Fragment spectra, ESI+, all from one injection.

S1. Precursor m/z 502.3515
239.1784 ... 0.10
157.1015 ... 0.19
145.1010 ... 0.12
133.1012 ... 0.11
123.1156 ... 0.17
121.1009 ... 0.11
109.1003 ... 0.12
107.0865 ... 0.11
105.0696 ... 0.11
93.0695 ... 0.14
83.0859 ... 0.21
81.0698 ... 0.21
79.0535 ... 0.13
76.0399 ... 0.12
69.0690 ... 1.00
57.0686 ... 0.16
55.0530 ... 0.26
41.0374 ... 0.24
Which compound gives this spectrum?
Composition C30H48NO5+; not identified further. A better scan would help confirm this. RT 545 s.
Peak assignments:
69.0690 = C5H9+
76.0399 = C2H6NO2+
79.0535 = C6H7+
81.0698 = C6H9+
83.0859 = C6H11+
93.0695 = C7H9+
105.0696 = C8H9+
109.1003 = C8H13+
121.1009 = C9H13+
133.1012 = C10H13+
145.1010 = C11H13+
157.1015 = C12H13+
239.1784 = C18H23+

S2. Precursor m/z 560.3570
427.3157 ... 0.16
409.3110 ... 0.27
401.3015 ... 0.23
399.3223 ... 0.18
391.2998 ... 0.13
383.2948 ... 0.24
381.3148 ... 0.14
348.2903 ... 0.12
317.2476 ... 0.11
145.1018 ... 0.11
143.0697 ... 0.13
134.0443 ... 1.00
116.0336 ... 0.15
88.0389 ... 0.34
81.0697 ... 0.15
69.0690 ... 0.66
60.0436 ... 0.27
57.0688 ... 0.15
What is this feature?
Ion C32H50NO7+, likely [M+H]+ of C32H49NO7; structure open. RT 543 s.
Peak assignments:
60.0436 = C2H6NO+
69.0690 = C5H9+
81.0697 = C6H9+
88.0389 = C3H6NO2+
116.0336 = C4H6NO3+
134.0443 = C4H8NO4+
143.0697 = C7H11O3+
145.1018 = C11H13+
317.2476 = C21H33O2+
348.2903 = C22H38NO2+
381.3148 = C27H41O+ (C5H9NO6 lost)
383.2948 = C26H39O2+ (C6H11NO5 lost)
391.2998 = C28H39O+ (C4H11NO6 lost)
409.3110 = C28H41O2+ (C4H9NO5 lost)

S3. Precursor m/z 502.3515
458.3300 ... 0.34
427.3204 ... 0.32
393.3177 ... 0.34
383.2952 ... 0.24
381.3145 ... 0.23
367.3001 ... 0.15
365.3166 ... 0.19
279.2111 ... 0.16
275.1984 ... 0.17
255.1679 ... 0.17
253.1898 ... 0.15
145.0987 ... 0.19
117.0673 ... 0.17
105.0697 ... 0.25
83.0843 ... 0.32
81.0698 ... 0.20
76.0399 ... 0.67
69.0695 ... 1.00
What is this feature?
Tentative composition C30H48NO5+. RT 540 s.

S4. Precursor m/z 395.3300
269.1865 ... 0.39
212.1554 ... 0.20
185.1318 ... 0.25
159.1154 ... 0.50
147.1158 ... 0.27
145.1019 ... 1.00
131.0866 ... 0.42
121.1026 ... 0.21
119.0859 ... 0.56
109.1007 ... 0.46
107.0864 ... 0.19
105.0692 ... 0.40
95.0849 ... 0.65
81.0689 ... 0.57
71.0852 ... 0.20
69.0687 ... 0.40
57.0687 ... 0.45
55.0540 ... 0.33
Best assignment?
Tentative composition C28H43O+. RT 538 s.
Chance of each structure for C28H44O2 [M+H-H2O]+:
1alpha-hydroxyvitamin D2, C=C1C(=CC=C2CCCC3(C)C2CCC3C(C)C=CC(C)C(C)C)CC(O)CC1O, p=0.25
not listed, p=0.75
Peak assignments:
55.0540 = C4H7+
71.0852 = C5H11+
81.0689 = C6H9+
95.0849 = C7H11+
105.0692 = C8H9+
107.0864 = C8H11+
109.1007 = C8H13+
119.0859 = C9H11+
145.1019 = C11H13+
147.1158 = C11H15+
185.1318 = C14H17+
212.1554 = C16H20+•

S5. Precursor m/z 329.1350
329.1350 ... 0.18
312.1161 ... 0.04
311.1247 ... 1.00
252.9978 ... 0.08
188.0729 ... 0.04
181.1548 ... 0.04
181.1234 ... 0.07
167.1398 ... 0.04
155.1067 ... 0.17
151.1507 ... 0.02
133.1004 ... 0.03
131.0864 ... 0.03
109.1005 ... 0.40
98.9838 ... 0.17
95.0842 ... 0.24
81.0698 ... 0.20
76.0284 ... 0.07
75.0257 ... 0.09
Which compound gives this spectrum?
Tentative composition C17H22NaO5+. A better scan would help confirm this. RT 544 s.
Peak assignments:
81.0698 = C6H9+
109.1005 = C8H13+
155.1067 = C9H15O2+ (C8H7NaO3 lost)
311.1247 = C17H20NaO4+ (H2O lost)
329.1350 = C17H22NaO5+ precursor

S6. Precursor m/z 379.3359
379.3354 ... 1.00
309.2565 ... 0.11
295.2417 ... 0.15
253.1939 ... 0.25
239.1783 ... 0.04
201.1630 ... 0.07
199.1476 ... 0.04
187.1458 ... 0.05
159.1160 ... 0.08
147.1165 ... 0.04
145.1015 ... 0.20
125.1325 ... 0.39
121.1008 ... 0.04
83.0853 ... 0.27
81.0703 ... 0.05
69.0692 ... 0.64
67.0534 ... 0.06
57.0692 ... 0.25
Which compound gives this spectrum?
[M+H-H2O]+ of C28H44O; best candidate, uncertain: Ergosterol, CC(C)C(C)C=CC(C)C1CCC2C3=CC=C4CC(O)CCC4(C)C3CCC21C. Likely class: Steroids and steroid derivatives. RT 541 s.
Chance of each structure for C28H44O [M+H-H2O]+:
Ergosterol, CC(C)C(C)C=CC(C)C1CCC2C3=CC=C4CC(O)CCC4(C)C3CCC21C, p=0.64
not listed, p=0.36
Peak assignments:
57.0692 = C4H9+
67.0534 = C5H7+
69.0692 = C5H9+
81.0703 = C6H9+
83.0853 = C6H11+
121.1008 = C9H13+
125.1325 = C9H17+
145.1015 = C11H13+
147.1165 = C11H15+
159.1160 = C12H15+
199.1476 = C15H19+ (C13H24 lost)
201.1630 = C15H21+ (C13H22 lost)
239.1783 = C18H23+ (C10H20 lost)
253.1939 = C19H25+ (C9H18 lost)
295.2417 = C22H31+ (C6H12 lost)
309.2565 = C23H33+ (C5H10 lost)
379.3354 = C28H43+ precursor

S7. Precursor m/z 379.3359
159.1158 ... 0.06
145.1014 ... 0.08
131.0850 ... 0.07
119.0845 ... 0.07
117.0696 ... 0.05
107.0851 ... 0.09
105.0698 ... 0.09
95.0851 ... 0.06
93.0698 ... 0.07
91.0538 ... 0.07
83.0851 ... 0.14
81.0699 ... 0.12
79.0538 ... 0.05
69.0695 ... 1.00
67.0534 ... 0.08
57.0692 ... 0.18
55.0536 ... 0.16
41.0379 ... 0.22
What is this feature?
Composition C28H43+; not identified further. Likely class: Steroids and steroid derivatives. A better scan would help confirm this. RT 539 s.
Chance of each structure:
Ergosterol, CC(C)C(C)C=CC(C)C1CCC2C3=CC=C4CC(O)CCC4(C)C3CCC21C as [M+H-H2O]+, p=0.23
CC(C)C(C)C=CC(C)C1CCC2C3C(O)C=C4CC(O)CCC4(C)C3CCC12C as [M+H-2H2O]+, p=0.07
CC1=C(C=CC2=CCCC3(C)C2CCC3C(C)C=CC(C)C(C)C)CC(O)CC1 as [M+H-H2O]+, p=0.04
ergosta-7,22-diene-3beta,6beta-diol, CC(C)C(C)C=CC(C)C1CCC2C3=CC(O)C4CC(O)CCC4(C)C3CCC21C as [M+H-2H2O]+, p=0.03
not listed, p=0.63
Peak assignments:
41.0379 = C3H5+
55.0536 = C4H7+
57.0692 = C4H9+
67.0534 = C5H7+
69.0695 = C5H9+
79.0538 = C6H7+
81.0699 = C6H9+
83.0851 = C6H11+
91.0538 = C7H7+
93.0698 = C7H9+
95.0851 = C7H11+
105.0698 = C8H9+
107.0851 = C8H11+
117.0696 = C9H9+
119.0845 = C9H11+
131.0850 = C10H11+
145.1014 = C11H13+
159.1158 = C12H15+

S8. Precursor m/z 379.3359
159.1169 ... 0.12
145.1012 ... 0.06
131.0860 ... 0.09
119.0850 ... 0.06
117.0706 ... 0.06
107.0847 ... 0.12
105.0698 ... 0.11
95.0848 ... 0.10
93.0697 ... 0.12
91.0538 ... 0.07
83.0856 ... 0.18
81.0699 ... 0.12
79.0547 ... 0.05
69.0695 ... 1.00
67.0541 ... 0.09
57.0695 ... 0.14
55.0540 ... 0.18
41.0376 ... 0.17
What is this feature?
Composition C28H43+; not identified further. Likely class: Steroids and steroid derivatives. A better scan would help confirm this. RT 542 s.
Chance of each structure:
Ergosterol, CC(C)C(C)C=CC(C)C1CCC2C3=CC=C4CC(O)CCC4(C)C3CCC21C as [M+H-H2O]+, p=0.23
CC(C)C(C)C=CC(C)C1CCC2C3C(O)C=C4CC(O)CCC4(C)C3CCC12C as [M+H-2H2O]+, p=0.07
CC1=C(C=CC2=CCCC3(C)C2CCC3C(C)C=CC(C)C(C)C)CC(O)CC1 as [M+H-H2O]+, p=0.04
ergosta-7,22-diene-3beta,6beta-diol, CC(C)C(C)C=CC(C)C1CCC2C3=CC(O)C4CC(O)CCC4(C)C3CCC21C as [M+H-2H2O]+, p=0.03
not listed, p=0.63
Peak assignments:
41.0376 = C3H5+
55.0540 = C4H7+
57.0695 = C4H9+
67.0541 = C5H7+
69.0695 = C5H9+
79.0547 = C6H7+
81.0699 = C6H9+
83.0856 = C6H11+
91.0538 = C7H7+
93.0697 = C7H9+
95.0848 = C7H11+
105.0698 = C8H9+
107.0847 = C8H11+
117.0706 = C9H9+
119.0850 = C9H11+
131.0860 = C10H11+
145.1012 = C11H13+
159.1169 = C12H15+

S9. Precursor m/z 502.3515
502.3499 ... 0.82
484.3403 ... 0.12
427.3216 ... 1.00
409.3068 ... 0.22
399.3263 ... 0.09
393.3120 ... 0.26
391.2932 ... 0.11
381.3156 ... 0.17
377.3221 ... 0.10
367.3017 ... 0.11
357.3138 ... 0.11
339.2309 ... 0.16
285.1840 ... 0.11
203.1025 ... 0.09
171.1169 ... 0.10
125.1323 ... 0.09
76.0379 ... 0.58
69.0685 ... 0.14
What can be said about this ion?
Tentative composition C30H48NO5+. RT 545 s.
Peak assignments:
125.1323 = C9H17+
171.1169 = C13H15+
285.1840 = C19H25O2+
339.2309 = C23H31O2+ (C7H17NO3 lost)
381.3156 = C27H41O+ (C3H7NO4 lost)
399.3263 = C27H43O2+ (C3H5NO3 lost)
427.3216 = C28H43O3+ (C2H5NO2 lost)
484.3403 = C30H46NO4+ (H2O lost)
502.3499 = C30H48NO5+ precursor

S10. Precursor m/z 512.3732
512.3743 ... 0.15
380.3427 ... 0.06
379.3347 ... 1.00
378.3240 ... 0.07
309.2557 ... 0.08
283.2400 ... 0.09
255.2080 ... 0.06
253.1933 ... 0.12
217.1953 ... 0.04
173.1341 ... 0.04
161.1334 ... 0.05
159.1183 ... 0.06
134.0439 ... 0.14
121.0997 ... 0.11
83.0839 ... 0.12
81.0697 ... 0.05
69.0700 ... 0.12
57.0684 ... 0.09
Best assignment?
Tentative composition C32H50NO4+. A better scan would help confirm this. RT 541 s.
Chance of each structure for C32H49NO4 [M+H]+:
1-(ergostan-3beta-yl)-aspartate, CC(C)C(C)C=CC(C)C1CCC2C3=CC=C4CC(OC(=O)C(N)CC(=O)O)CCC4(C)C3CCC21C, p=0.18
not listed, p=0.82
Peak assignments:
69.0700 = C5H9+
81.0697 = C6H9+
134.0439 = C4H8NO4+
217.1953 = C16H25+
379.3347 = C28H43+ (C4H7NO4 lost)
512.3743 = C32H50NO4+ precursor

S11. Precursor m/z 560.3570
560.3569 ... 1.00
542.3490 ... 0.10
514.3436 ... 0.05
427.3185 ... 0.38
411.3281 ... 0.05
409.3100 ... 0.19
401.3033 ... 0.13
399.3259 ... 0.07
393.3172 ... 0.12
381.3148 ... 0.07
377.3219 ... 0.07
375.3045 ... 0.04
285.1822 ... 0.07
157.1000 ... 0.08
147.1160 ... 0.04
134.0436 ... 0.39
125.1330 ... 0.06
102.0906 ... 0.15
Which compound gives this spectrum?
Tentative composition C32H50NO7+. RT 543 s.

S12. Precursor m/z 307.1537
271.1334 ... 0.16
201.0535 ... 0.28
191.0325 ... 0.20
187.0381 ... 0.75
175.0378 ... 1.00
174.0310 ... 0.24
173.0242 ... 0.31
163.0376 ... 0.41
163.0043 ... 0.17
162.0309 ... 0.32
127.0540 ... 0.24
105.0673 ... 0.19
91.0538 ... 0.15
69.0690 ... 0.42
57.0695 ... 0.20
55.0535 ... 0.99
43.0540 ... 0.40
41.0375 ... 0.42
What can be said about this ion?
Tentative composition C17H23O5+. A better scan would help confirm this. RT 543 s.

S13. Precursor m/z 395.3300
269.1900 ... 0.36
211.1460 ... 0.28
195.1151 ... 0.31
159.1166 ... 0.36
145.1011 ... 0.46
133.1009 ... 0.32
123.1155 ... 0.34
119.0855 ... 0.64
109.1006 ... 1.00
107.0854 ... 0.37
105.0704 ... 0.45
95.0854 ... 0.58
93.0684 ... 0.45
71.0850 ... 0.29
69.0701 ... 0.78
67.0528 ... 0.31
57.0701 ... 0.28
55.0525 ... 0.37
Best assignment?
Tentative composition C28H43O+. A better scan would help confirm this. RT 540 s.
Chance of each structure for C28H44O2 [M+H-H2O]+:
1alpha-hydroxyvitamin D2, C=C1C(=CC=C2CCCC3(C)C2CCC3C(C)C=CC(C)C(C)C)CC(O)CC1O, p=0.18
not listed, p=0.82
Peak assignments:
57.0701 = C4H9+
69.0701 = C5H9+
71.0850 = C5H11+
95.0854 = C7H11+
105.0704 = C8H9+
107.0854 = C8H11+
109.1006 = C8H13+
119.0855 = C9H11+
133.1009 = C10H13+
145.1011 = C11H13+
159.1166 = C12H15+
269.1900 = C19H25O+ (C9H18 lost)

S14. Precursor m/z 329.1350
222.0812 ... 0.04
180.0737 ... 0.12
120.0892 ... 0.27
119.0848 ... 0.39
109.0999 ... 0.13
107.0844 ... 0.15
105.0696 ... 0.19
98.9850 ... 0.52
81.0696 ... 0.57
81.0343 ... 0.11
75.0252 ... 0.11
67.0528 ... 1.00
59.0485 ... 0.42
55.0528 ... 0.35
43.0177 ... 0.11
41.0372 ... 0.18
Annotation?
Tentative composition C17H22NaO5+. A better scan would help confirm this. RT 544 s.
Peak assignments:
43.0177 = C2H3O+
59.0485 = C3H7O+
81.0343 = C5H5O+
81.0696 = C6H9+
105.0696 = C8H9+
119.0848 = C9H11+

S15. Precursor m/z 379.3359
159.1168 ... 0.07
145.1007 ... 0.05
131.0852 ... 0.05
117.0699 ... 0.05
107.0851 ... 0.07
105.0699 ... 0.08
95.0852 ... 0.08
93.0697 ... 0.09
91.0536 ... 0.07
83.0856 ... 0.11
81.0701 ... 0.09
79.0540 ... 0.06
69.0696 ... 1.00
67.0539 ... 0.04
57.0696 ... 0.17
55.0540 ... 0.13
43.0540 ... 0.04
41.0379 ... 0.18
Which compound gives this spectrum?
Composition C28H43+; not identified further. Likely class: Steroids and steroid derivatives. A better scan would help confirm this. RT 546 s.
Chance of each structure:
Ergosterol, CC(C)C(C)C=CC(C)C1CCC2C3=CC=C4CC(O)CCC4(C)C3CCC21C as [M+H-H2O]+, p=0.23
CC(C)C(C)C=CC(C)C1CCC2C3C(O)C=C4CC(O)CCC4(C)C3CCC12C as [M+H-2H2O]+, p=0.07
CC1=C(C=CC2=CCCC3(C)C2CCC3C(C)C=CC(C)C(C)C)CC(O)CC1 as [M+H-H2O]+, p=0.04
ergosta-7,22-diene-3beta,6beta-diol, CC(C)C(C)C=CC(C)C1CCC2C3=CC(O)C4CC(O)CCC4(C)C3CCC21C as [M+H-2H2O]+, p=0.03
not listed, p=0.63
Peak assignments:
41.0379 = C3H5+
55.0540 = C4H7+
57.0696 = C4H9+
67.0539 = C5H7+
69.0696 = C5H9+
79.0540 = C6H7+
81.0701 = C6H9+
83.0856 = C6H11+
91.0536 = C7H7+
93.0697 = C7H9+
95.0852 = C7H11+
105.0699 = C8H9+
107.0851 = C8H11+
117.0699 = C9H9+
131.0852 = C10H11+
145.1007 = C11H13+
159.1168 = C12H15+

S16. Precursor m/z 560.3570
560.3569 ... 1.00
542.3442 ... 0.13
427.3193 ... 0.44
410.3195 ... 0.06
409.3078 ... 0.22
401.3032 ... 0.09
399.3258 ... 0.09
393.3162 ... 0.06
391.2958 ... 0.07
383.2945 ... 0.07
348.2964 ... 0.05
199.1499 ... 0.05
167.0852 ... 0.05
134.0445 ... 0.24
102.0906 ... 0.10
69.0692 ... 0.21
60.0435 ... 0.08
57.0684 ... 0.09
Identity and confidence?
Tentative composition C32H50NO7+. RT 539 s.
Peak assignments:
60.0435 = C2H6NO+
69.0692 = C5H9+
102.0906 = C5H12NO+
134.0445 = C4H8NO4+
167.0852 = C13H11+
383.2945 = C26H39O2+ (C6H11NO5 lost)
393.3162 = C28H41O+ (C4H9NO6 lost)
399.3258 = C27H43O2+ (C5H7NO5 lost)
427.3193 = C28H43O3+ (C4H7NO4 lost)
560.3569 = C32H50NO7+ precursor

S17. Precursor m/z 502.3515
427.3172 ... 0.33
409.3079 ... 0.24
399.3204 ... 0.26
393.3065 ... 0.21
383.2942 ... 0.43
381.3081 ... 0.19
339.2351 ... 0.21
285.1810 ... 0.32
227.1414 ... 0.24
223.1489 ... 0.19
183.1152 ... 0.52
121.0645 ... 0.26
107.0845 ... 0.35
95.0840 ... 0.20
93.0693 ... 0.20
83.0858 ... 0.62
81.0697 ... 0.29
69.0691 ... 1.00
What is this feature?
Tentative composition C30H48NO5+. A better scan would help confirm this. RT 545 s.

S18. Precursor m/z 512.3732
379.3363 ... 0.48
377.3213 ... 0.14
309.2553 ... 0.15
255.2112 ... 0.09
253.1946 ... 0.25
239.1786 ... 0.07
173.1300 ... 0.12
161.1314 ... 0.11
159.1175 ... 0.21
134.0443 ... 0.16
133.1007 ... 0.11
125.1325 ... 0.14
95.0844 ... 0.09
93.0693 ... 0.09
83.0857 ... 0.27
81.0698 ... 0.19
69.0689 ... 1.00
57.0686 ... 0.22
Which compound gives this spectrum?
Tentative composition C32H50NO4+. RT 545 s.
Chance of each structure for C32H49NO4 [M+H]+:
1-(ergostan-3beta-yl)-aspartate, CC(C)C(C)C=CC(C)C1CCC2C3=CC=C4CC(OC(=O)C(N)CC(=O)O)CCC4(C)C3CCC21C, p=0.29
not listed, p=0.71
Peak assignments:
69.0689 = C5H9+
81.0698 = C6H9+
83.0857 = C6H11+
93.0693 = C7H9+
125.1325 = C9H17+
133.1007 = C10H13+
134.0443 = C4H8NO4+
159.1175 = C12H15+
239.1786 = C18H23+
253.1946 = C19H25+
255.2112 = C19H27+
379.3363 = C28H43+ (C4H7NO4 lost)

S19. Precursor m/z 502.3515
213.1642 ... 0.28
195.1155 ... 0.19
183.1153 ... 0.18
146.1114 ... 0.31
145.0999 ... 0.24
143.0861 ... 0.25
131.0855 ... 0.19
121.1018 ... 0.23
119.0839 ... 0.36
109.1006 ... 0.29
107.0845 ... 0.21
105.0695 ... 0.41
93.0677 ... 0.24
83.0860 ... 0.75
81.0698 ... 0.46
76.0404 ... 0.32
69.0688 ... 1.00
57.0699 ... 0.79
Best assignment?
Tentative composition C30H48NO5+. A better scan would help confirm this. RT 540 s.
Peak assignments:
57.0699 = C4H9+
81.0698 = C6H9+
83.0860 = C6H11+
105.0695 = C8H9+
107.0845 = C8H11+
109.1006 = C8H13+
121.1018 = C9H13+
131.0855 = C10H11+
143.0861 = C11H11+
213.1642 = C16H21+

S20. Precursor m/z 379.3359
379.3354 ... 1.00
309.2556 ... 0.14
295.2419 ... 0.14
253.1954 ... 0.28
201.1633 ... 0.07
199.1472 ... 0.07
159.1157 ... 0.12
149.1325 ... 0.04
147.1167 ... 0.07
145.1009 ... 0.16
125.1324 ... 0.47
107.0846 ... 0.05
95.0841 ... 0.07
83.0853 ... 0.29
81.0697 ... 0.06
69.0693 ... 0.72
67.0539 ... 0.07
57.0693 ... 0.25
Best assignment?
[M+H-H2O]+ of C28H44O; best candidate, uncertain: Ergosterol, CC(C)C(C)C=CC(C)C1CCC2C3=CC=C4CC(O)CCC4(C)C3CCC21C. Likely class: Steroids and steroid derivatives. RT 543 s.
Chance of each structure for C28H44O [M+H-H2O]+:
Ergosterol, CC(C)C(C)C=CC(C)C1CCC2C3=CC=C4CC(O)CCC4(C)C3CCC21C, p=0.64
not listed, p=0.36
Peak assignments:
57.0693 = C4H9+
67.0539 = C5H7+
69.0693 = C5H9+
81.0697 = C6H9+
83.0853 = C6H11+
107.0846 = C8H11+
125.1324 = C9H17+
145.1009 = C11H13+
147.1167 = C11H15+
149.1325 = C11H17+
199.1472 = C15H19+ (C13H24 lost)
201.1633 = C15H21+ (C13H22 lost)
253.1954 = C19H25+ (C9H18 lost)
295.2419 = C22H31+ (C6H12 lost)
379.3354 = C28H43+ precursor

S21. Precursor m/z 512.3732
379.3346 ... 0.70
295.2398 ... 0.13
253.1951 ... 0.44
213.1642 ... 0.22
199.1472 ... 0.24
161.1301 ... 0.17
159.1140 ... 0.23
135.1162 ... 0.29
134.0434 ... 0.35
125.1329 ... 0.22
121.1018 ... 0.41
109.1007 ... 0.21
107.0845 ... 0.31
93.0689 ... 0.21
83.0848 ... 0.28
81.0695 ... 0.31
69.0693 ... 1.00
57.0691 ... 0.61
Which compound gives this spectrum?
Tentative composition C32H50NO4+. RT 541 s.
Peak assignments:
57.0691 = C4H9+
69.0693 = C5H9+
81.0695 = C6H9+
83.0848 = C6H11+
93.0689 = C7H9+
107.0845 = C8H11+
109.1007 = C8H13+
121.1018 = C9H13+
125.1329 = C9H17+
135.1162 = C10H15+
199.1472 = C15H19+
213.1642 = C16H21+
253.1951 = C19H25+
379.3346 = C28H43+ (C4H7NO4 lost)

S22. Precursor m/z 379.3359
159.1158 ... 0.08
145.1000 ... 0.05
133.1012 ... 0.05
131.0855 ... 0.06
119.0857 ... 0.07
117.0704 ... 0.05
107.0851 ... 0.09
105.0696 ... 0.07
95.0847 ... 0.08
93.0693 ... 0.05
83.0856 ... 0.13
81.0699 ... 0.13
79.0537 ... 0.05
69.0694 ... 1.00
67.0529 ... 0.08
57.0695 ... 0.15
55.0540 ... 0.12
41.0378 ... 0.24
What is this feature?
Composition C28H43+; not identified further. Likely class: Steroids and steroid derivatives. A better scan would help confirm this. RT 541 s.
Chance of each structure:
Ergosterol, CC(C)C(C)C=CC(C)C1CCC2C3=CC=C4CC(O)CCC4(C)C3CCC21C as [M+H-H2O]+, p=0.23
CC(C)C(C)C=CC(C)C1CCC2C3C(O)C=C4CC(O)CCC4(C)C3CCC12C as [M+H-2H2O]+, p=0.07
CC1=C(C=CC2=CCCC3(C)C2CCC3C(C)C=CC(C)C(C)C)CC(O)CC1 as [M+H-H2O]+, p=0.04
ergosta-7,22-diene-3beta,6beta-diol, CC(C)C(C)C=CC(C)C1CCC2C3=CC(O)C4CC(O)CCC4(C)C3CCC21C as [M+H-2H2O]+, p=0.03
not listed, p=0.63
Peak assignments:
41.0378 = C3H5+
55.0540 = C4H7+
57.0695 = C4H9+
69.0694 = C5H9+
79.0537 = C6H7+
81.0699 = C6H9+
83.0856 = C6H11+
93.0693 = C7H9+
95.0847 = C7H11+
105.0696 = C8H9+
107.0851 = C8H11+
117.0704 = C9H9+
119.0857 = C9H11+
131.0855 = C10H11+
133.1012 = C10H13+
159.1158 = C12H15+

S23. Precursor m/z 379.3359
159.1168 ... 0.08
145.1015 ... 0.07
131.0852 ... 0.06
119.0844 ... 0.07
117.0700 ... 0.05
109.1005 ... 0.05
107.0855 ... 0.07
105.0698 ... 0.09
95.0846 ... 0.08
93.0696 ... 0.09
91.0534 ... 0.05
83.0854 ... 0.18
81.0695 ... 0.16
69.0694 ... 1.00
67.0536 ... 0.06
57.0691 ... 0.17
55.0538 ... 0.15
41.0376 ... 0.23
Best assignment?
Composition C28H43+; not identified further. Likely class: Steroids and steroid derivatives. A better scan would help confirm this. RT 544 s.
Chance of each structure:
Ergosterol, CC(C)C(C)C=CC(C)C1CCC2C3=CC=C4CC(O)CCC4(C)C3CCC21C as [M+H-H2O]+, p=0.23
CC(C)C(C)C=CC(C)C1CCC2C3C(O)C=C4CC(O)CCC4(C)C3CCC12C as [M+H-2H2O]+, p=0.07
CC1=C(C=CC2=CCCC3(C)C2CCC3C(C)C=CC(C)C(C)C)CC(O)CC1 as [M+H-H2O]+, p=0.04
ergosta-7,22-diene-3beta,6beta-diol, CC(C)C(C)C=CC(C)C1CCC2C3=CC(O)C4CC(O)CCC4(C)C3CCC21C as [M+H-2H2O]+, p=0.03
not listed, p=0.63
Peak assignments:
41.0376 = C3H5+
55.0538 = C4H7+
57.0691 = C4H9+
67.0536 = C5H7+
69.0694 = C5H9+
81.0695 = C6H9+
83.0854 = C6H11+
91.0534 = C7H7+
93.0696 = C7H9+
95.0846 = C7H11+
105.0698 = C8H9+
107.0855 = C8H11+
109.1005 = C8H13+
117.0700 = C9H9+
131.0852 = C10H11+
145.1015 = C11H13+
159.1168 = C12H15+

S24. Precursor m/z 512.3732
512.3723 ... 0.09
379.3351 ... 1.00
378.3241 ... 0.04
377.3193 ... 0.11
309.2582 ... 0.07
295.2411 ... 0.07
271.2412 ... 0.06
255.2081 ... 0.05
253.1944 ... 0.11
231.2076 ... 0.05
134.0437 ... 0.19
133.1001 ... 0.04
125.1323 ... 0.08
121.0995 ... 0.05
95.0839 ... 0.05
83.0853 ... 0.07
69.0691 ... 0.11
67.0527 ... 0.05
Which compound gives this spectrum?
[M+H]+ of C32H49NO4, probably 1-(ergostan-3beta-yl)-aspartate, CC(C)C(C)C=CC(C)C1CCC2C3=CC=C4CC(OC(=O)C(N)CC(=O)O)CCC4(C)C3CCC21C. Likely class: Steroids and steroid derivatives. RT 545 s.
Chance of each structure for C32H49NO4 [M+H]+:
1-(ergostan-3beta-yl)-aspartate, CC(C)C(C)C=CC(C)C1CCC2C3=CC=C4CC(OC(=O)C(N)CC(=O)O)CCC4(C)C3CCC21C, p=0.72
not listed, p=0.28
Peak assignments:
69.0691 = C5H9+
83.0853 = C6H11+
125.1323 = C9H17+
134.0437 = C4H8NO4+
253.1944 = C19H25+
271.2412 = C20H31+
295.2411 = C22H31+
309.2582 = C23H33+
377.3193 = C28H41+ (C4H9NO4 lost)
379.3351 = C28H43+ (C4H7NO4 lost)
512.3723 = C32H50NO4+ precursor

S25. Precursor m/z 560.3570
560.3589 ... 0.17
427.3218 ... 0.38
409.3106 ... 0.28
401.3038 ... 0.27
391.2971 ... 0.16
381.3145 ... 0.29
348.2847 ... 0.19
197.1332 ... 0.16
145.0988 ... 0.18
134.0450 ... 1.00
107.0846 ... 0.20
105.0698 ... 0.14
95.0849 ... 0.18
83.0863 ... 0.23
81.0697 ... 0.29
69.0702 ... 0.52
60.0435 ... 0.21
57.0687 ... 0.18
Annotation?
Ion C32H50NO7+, likely [M+H]+ of C32H49NO7; structure open. RT 539 s.
Peak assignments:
60.0435 = C2H6NO+
69.0702 = C5H9+
81.0697 = C6H9+
83.0863 = C6H11+
95.0849 = C7H11+
105.0698 = C8H9+
107.0846 = C8H11+
134.0450 = C4H8NO4+
197.1332 = C15H17+
381.3145 = C27H41O+ (C5H9NO6 lost)
401.3038 = C26H41O3+ (C6H9NO4 lost)
409.3106 = C28H41O2+ (C4H9NO5 lost)
427.3218 = C31H41N+•
560.3589 = C32H50NO7+ precursor

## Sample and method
Species: Penicillium atrosanguineum
MS platform: 6545 Q-TOF LC/MS
Preparation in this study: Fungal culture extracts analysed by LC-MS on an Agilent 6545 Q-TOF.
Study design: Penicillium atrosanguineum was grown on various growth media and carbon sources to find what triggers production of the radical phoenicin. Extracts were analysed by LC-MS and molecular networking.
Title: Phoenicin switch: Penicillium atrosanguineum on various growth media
